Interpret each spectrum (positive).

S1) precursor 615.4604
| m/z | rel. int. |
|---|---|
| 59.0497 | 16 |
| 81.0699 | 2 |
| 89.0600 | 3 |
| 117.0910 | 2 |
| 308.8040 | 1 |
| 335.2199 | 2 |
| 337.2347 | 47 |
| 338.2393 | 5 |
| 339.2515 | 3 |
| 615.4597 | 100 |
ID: Tentative composition C36H64NaO6+. A better scan would help confirm this. (p = 0.69). Retention 8.7 min.
Peak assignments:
  59.0497 C3H7O+
  81.0699 C6H9+
  337.2347 C18H34NaO4+
  339.2515 C18H36NaO4+
  615.4597 precursor

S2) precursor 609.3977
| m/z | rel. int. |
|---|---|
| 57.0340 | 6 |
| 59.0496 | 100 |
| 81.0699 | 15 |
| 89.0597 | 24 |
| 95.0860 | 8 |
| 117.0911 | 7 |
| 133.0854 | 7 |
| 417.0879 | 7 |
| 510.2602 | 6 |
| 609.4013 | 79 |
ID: Low-mass fragments fit 117.0911 C6H13O2+, 95.0860 C7H11+, 89.0597 C4H9O2+, 81.0699 C6H9+, 59.0496 C3H7O+, 57.0340 C3H5O+. Commonly read as 89.0597 (polyethylene glycol unit), though other structures fit. Formula candidates: C32H58NaO9+ (80% of fragment height); C34H57O9+ (80% of fragment height). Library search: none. Retention 8.7 min.

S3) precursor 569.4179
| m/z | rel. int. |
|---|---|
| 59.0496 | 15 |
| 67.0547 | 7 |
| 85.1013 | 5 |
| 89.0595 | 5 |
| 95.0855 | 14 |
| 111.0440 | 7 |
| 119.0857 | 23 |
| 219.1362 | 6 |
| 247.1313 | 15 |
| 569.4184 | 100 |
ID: Low-mass fragments fit 119.0857 C9H11+, 111.0440 C6H7O2+, 95.0855 C7H11+, 89.0595 C4H9O2+, 85.1013 C6H13+, 67.0547 C5H7+, 59.0496 C3H7O+. Commonly read as 89.0595 (polyethylene glycol unit), though other structures fit. Formula candidates: C34H58NaO5+ (84% of fragment height). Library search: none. Retention 8.5 min.

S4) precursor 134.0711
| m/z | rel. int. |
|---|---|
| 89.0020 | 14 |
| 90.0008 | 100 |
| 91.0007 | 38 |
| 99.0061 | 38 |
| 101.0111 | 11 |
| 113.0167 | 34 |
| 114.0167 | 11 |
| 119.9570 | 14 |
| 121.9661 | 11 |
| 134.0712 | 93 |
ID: Tentative composition C7H8N3+. Possibly formed in the source. Some main peaks are unassigned, so the spectrum may be mixed. Retention 8.6 min.

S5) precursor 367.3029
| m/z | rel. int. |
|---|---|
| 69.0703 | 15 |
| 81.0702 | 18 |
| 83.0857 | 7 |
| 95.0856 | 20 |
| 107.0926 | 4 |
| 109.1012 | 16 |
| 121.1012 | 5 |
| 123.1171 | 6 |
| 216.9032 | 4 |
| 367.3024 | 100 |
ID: Low-mass fragments fit 123.1171 C9H15+, 121.1012 C9H13+, 109.1012 C8H13+, 95.0856 C7H11+, 83.0857 C6H11+, 81.0702 C6H9+, 69.0703 C5H9+. Formula candidates: C23H43OS+ (74% of fragment height). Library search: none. Retention 8.6 min.

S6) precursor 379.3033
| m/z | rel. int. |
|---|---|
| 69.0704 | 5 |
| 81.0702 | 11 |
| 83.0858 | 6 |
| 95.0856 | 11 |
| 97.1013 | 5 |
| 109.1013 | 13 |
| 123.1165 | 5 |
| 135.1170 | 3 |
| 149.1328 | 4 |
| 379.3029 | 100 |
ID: Tentative composition C24H43OS+. (p = 0.67). Retention 8.7 min.
Peak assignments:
  69.0704 C5H9+
  81.0702 C6H9+
  83.0858 C6H11+
  95.0856 C7H11+
  97.1013 C7H13+
  109.1013 C8H13+
  123.1165 C9H15+
  135.1170 C10H15+
  149.1328 C11H17+
  379.3029 precursor

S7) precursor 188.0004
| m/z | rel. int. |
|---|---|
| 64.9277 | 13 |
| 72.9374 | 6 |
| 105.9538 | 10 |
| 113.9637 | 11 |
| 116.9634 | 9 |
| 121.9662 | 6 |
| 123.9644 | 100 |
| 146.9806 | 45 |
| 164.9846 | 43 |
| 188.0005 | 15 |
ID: Likely inorganic or metal-containing ion. (p = 0.80). Retention 8.5 min.

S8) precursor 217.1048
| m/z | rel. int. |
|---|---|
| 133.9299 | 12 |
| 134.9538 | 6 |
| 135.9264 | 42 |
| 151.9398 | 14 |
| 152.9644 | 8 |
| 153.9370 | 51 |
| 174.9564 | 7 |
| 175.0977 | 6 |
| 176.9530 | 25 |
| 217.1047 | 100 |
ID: Likely inorganic or metal-containing ion. A better scan would help confirm this. (p = 0.78). Retention 8.7 min.

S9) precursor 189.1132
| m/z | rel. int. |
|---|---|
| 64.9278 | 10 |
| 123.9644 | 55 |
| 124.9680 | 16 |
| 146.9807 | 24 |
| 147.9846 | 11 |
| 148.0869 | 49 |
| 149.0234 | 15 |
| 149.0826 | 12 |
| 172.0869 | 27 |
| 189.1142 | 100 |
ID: Composition C10H13N4+; not identified further. Possibly formed in the source. Retention 8.7 min.

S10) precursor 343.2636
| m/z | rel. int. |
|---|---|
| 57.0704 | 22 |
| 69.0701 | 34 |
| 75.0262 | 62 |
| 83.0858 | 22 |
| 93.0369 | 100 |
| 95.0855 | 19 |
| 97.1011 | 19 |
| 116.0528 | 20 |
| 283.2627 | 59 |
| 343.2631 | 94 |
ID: Tentative composition C23H35O2+. A better scan would help confirm this. (p = 0.82). Retention 8.7 min.
Peak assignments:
  57.0704 C4H9+
  69.0701 C5H9+
  83.0858 C6H11+
  95.0855 C7H11+
  97.1011 C7H13+
  343.2631 precursor

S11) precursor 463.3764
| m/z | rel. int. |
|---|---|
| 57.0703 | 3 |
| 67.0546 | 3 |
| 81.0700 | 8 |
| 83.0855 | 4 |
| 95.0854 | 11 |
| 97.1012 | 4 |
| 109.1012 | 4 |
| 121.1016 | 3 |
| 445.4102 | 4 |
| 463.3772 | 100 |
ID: Low-mass fragments fit 121.1016 C9H13+, 109.1012 C8H13+, 97.1012 C7H13+, 95.0854 C7H11+, 83.0855 C6H11+, 81.0700 C6H9+, 67.0546 C5H7+, 57.0703 C4H9+. Formula candidates: C29H51O4+ (82% of fragment height). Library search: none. Retention 8.4 min.

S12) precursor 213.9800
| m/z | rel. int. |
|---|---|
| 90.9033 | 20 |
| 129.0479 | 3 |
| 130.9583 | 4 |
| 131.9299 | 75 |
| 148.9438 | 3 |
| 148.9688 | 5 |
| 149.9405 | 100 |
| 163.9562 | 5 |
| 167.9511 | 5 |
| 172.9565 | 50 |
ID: Likely inorganic or metal-containing ion. (p = 0.80). Retention 8.6 min.

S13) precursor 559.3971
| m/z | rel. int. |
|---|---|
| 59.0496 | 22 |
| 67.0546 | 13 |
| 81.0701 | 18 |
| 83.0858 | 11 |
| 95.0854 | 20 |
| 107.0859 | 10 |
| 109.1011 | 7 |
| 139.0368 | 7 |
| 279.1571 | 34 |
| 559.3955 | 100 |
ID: Low-mass fragments fit 109.1011 C8H13+, 107.0859 C8H11+, 95.0854 C7H11+, 83.0858 C6H11+, 81.0701 C6H9+, 67.0546 C5H7+, 59.0496 C3H7O+. Formula candidates: C32H56NaO6+ (96% of fragment height). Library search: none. Retention 8.5 min.

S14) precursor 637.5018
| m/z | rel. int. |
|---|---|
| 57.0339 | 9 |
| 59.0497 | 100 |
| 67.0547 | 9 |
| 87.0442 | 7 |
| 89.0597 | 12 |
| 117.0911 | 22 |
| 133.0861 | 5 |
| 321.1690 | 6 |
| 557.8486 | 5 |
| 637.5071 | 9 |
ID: Low-mass fragments fit 117.0911 C6H13O2+, 89.0597 C4H9O2+, 87.0442 C4H7O2+, 67.0547 C5H7+, 59.0497 C3H7O+, 57.0339 C3H5O+. Formula candidates: C38H69O7+ (85% of fragment height). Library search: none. Retention 8.5 min.

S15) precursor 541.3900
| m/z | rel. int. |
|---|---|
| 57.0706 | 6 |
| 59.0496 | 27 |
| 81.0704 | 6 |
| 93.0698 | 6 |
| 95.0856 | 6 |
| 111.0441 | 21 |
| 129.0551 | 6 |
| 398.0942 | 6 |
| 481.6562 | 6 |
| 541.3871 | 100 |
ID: Low-mass fragments fit 129.0551 C6H9O3+, 111.0441 C6H7O2+, 95.0856 C7H11+, 93.0698 C7H9+, 81.0704 C6H9+, 59.0496 C3H7O+, 57.0706 C4H9+. Formula candidates: C34H53O5+ (70% of fragment height). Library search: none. Retention 8.4 min.

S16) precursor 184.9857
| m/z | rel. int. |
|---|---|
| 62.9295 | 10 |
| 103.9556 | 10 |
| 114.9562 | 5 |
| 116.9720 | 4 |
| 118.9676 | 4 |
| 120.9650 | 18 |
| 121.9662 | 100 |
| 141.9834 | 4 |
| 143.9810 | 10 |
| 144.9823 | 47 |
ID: Likely inorganic or metal-containing ion. (p = 0.80). Retention 8.5 min.

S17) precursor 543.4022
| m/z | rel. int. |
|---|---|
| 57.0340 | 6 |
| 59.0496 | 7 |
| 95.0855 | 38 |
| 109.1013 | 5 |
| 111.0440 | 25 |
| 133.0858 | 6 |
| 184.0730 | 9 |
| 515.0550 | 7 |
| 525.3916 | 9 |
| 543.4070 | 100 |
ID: Precursor loses H2O to 525.3916. Low-mass fragments fit 133.0858 C6H13O3+, 111.0440 C6H7O2+, 109.1013 C8H13+, 95.0855 C7H11+, 59.0496 C3H7O+, 57.0340 C3H5O+. Commonly read as 133.0858 (polyethylene glycol unit), though other structures fit. Formula candidates: C32H56NaO5+ (85% of fragment height). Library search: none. Retention 8.4 min.

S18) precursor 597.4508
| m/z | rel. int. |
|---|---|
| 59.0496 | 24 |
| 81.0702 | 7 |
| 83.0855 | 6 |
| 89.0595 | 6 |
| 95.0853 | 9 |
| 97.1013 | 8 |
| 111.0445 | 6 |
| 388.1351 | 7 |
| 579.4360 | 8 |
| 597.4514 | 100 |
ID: Low-mass fragments fit 111.0445 C6H7O2+, 97.1013 C7H13+, 95.0853 C7H11+, 89.0595 C4H9O2+, 83.0855 C6H11+, 81.0702 C6H9+, 59.0496 C3H7O+. Commonly read as 89.0595 (polyethylene glycol unit), though other structures fit. Formula: undetermined. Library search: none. Retention 8.5 min.

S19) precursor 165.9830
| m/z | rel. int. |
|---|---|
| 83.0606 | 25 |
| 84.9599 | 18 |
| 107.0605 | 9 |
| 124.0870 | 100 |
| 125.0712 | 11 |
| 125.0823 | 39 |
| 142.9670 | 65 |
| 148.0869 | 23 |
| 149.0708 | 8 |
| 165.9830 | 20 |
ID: Formula: undetermined. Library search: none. Retention 8.5 min.

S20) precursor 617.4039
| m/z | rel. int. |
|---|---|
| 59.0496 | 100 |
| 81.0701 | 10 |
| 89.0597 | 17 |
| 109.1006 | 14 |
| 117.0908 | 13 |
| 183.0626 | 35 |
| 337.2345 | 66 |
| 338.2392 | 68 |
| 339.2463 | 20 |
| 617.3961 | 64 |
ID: Tentative composition C34H58NaO8+. This ion alone may not settle the call. (p = 0.74). Retention 8.6 min.
Peak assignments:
  59.0496 C3H7O+
  81.0701 C6H9+
  109.1006 C8H13+
  117.0908 C6H13O2+
  183.0626 C7H12NaO4+
  337.2345 C18H34NaO4+
  617.3961 precursor

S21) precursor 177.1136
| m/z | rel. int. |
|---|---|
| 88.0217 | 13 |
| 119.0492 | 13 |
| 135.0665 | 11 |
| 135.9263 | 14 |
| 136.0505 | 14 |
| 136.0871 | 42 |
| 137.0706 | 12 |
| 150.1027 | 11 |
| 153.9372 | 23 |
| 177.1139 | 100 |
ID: Tentative composition C9H13N4+. (p = 0.80). Retention 8.7 min.
Peak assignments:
  135.0665 C6H7N4+ loss of C3H6
  136.0871 C7H10N3+ loss of C2H3N
  150.1027 C8H12N3+ loss of HCN
  177.1139 precursor

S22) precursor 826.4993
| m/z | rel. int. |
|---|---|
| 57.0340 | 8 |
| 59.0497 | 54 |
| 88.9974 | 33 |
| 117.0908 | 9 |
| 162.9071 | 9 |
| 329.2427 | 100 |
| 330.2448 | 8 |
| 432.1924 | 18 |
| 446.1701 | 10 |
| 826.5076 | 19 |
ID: Low-mass fragments fit 117.0908 C6H13O2+, 59.0497 C3H7O+, 57.0340 C3H5O+. Formula: undetermined. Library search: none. Retention 8.5 min.

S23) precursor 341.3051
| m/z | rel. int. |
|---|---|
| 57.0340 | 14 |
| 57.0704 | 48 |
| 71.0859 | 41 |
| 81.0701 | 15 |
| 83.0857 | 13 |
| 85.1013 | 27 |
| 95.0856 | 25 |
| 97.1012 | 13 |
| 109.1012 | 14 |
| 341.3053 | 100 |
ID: A weak lead: MG 18:0, C21H42O4, [M+H-H2O]+. (p = 0.58). Retention 8.5 min.
Peak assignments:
  57.0340 C3H5O+
  57.0704 C4H9+
  71.0859 C5H11+
  81.0701 C6H9+
  83.0857 C6H11+
  85.1013 C6H13+
  95.0856 C7H11+
  97.1012 C7H13+
  109.1012 C8H13+
  341.3053 precursor

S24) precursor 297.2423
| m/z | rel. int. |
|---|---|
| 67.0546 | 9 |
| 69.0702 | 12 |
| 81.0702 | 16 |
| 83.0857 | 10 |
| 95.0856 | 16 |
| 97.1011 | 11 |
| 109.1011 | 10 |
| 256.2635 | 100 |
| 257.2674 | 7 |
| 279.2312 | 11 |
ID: Composition C18H33O3+; not identified further. Some main peaks are unassigned, so the spectrum may be mixed. Retention 8.6 min.

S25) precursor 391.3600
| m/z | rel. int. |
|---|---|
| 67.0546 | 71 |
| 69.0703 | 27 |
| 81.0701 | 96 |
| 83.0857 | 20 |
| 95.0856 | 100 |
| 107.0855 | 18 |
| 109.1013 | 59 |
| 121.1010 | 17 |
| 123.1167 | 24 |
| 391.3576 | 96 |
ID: Low-mass fragments fit 123.1167 C9H15+, 121.1010 C9H13+, 109.1013 C8H13+, 107.0855 C8H11+, 95.0856 C7H11+, 83.0857 C6H11+, 81.0701 C6H9+, 69.0703 C5H9+, 67.0546 C5H7+. Formula: undetermined. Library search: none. Retention 8.6 min.

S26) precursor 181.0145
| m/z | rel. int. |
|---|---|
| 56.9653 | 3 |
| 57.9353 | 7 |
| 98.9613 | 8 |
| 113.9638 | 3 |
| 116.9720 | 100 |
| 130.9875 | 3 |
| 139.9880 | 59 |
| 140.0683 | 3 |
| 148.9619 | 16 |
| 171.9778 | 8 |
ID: Likely inorganic or metal-containing ion. (p = 0.80). Retention 8.6 min.

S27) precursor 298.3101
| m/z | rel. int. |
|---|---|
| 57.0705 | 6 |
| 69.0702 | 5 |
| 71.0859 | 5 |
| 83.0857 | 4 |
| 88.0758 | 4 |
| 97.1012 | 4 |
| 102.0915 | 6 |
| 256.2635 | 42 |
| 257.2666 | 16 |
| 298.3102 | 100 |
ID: Likely formula C19H39NO ([M+H]+, ion C19H40NO+). (p = 0.82). Retention 8.6 min.
Peak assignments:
  57.0705 C4H9+
  69.0702 C5H9+
  71.0859 C5H11+
  83.0857 C6H11+
  88.0758 C4H10NO+
  97.1012 C7H13+
  102.0915 C5H12NO+
  256.2635 C16H34NO+ loss of C3H6
  298.3102 precursor

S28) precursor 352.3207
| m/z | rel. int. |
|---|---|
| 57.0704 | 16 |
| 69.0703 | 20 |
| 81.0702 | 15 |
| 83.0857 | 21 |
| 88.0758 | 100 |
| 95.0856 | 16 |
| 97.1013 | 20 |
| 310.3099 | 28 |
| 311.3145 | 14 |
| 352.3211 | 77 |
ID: Composition C22H42NO2+; not identified further. A better scan would help confirm this. (p = 0.92). Retention 8.5 min.
Peak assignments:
  57.0704 C4H9+
  69.0703 C5H9+
  81.0702 C6H9+
  83.0857 C6H11+
  88.0758 C4H10NO+
  95.0856 C7H11+
  97.1013 C7H13+
  310.3099 C20H40NO+ loss of C2H2O
  352.3211 precursor

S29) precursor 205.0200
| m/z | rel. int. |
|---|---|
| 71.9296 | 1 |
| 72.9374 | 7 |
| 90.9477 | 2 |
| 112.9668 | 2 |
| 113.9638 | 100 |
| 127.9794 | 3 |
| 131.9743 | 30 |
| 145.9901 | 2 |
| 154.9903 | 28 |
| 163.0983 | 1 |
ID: Likely inorganic or metal-containing ion. (p = 0.80). Retention 8.7 min.

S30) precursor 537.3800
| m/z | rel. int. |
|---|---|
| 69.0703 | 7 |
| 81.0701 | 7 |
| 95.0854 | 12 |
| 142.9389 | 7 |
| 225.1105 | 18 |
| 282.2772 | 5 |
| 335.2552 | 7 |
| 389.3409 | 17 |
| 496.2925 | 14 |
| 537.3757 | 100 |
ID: Low-mass fragments fit 95.0854 C7H11+, 81.0701 C6H9+, 69.0703 C5H9+. Formula: undetermined. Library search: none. Retention 8.5 min.

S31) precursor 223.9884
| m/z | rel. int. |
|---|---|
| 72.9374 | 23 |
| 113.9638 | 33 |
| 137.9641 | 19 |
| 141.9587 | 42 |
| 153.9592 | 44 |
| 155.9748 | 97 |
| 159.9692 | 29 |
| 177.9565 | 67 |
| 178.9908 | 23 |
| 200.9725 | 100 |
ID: Likely inorganic or metal-containing ion. (p = 0.80). Retention 8.5 min.

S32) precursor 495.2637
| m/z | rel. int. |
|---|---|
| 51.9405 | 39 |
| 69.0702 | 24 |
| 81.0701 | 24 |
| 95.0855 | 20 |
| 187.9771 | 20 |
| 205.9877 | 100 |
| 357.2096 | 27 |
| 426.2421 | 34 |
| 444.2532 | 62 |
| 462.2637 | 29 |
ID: Low-mass fragments fit 95.0855 C7H11+, 81.0701 C6H9+, 69.0702 C5H9+. Formula: undetermined. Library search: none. Retention 8.5 min.

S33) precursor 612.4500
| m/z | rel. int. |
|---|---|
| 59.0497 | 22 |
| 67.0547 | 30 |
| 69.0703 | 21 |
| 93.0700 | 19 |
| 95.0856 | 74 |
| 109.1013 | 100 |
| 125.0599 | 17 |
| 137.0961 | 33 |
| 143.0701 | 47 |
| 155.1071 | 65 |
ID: Tentative composition C34H62NO8+. (p = 0.78). Retention 8.6 min.
Peak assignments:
  59.0497 C3H7O+
  67.0547 C5H7+
  69.0703 C5H9+
  93.0700 C7H9+
  95.0856 C7H11+
  109.1013 C8H13+
  125.0599 C7H9O2+
  137.0961 C9H13O+
  143.0701 C7H11O3+
  155.1071 C9H15O2+

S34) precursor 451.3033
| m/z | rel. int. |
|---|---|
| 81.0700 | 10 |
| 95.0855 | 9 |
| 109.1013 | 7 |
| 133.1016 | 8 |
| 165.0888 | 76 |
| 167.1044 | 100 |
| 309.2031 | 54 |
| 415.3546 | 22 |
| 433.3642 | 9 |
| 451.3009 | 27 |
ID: Tentative composition C24H44NaO6+. (p = 0.71). Retention 8.6 min.
Peak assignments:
  81.0700 C6H9+
  95.0855 C7H11+
  109.1013 C8H13+
  133.1016 C10H13+
  165.0888 C8H14NaO2+
  167.1044 C8H16NaO2+
  309.2031 C16H30NaO4+
  451.3009 precursor

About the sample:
Organism: Mus musculus
Mass spectrometer: Q Exactive
Preparation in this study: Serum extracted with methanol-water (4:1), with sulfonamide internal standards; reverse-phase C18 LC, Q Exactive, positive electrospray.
Treatment: sleep deprivation
Strain: C57BL/6N
Extract: methanol-water (4:1)
Material: serum
Method: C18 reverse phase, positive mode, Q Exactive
Data set: ONR Primary - plasma
